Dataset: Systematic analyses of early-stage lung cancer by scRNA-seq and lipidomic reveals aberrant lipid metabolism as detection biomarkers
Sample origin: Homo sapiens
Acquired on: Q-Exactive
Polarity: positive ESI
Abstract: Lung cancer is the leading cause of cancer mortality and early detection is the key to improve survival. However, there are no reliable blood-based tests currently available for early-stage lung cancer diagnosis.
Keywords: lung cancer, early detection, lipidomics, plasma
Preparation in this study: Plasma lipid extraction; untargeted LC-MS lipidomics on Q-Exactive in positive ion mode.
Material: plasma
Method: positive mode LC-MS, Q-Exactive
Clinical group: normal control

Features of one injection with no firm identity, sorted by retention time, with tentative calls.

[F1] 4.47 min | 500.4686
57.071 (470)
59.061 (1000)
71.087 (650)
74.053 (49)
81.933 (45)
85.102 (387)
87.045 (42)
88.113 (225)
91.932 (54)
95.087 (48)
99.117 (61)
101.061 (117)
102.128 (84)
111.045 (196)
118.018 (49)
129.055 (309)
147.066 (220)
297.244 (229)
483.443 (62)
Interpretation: The ion is C30H62NO4+. Estimated probability 0.94.
Assigned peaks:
m/z 57.071 C4H9+
m/z 71.087 C5H11+
m/z 85.102 C6H13+
m/z 87.045 C4H7O2+
m/z 95.087 C7H11+
m/z 99.117 C7H15+
m/z 101.061 C5H9O2+
m/z 111.045 C6H7O2+
m/z 129.055 C6H9O3+
m/z 147.066 C6H11O4+
m/z 483.443 C30H59O4+

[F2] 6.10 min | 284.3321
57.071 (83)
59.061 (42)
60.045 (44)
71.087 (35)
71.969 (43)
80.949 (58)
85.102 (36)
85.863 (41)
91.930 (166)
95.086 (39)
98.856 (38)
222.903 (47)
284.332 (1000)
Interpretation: The ion is C19H42N+.

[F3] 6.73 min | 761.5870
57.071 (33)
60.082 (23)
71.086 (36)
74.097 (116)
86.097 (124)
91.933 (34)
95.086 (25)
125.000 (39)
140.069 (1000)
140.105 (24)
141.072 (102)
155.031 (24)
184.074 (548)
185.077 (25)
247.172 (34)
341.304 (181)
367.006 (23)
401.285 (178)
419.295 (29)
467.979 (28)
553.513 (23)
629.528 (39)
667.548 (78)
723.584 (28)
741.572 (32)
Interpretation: Fragments with one fitting formula: 86.097 C5H12N+, 74.097 C4H12N+.
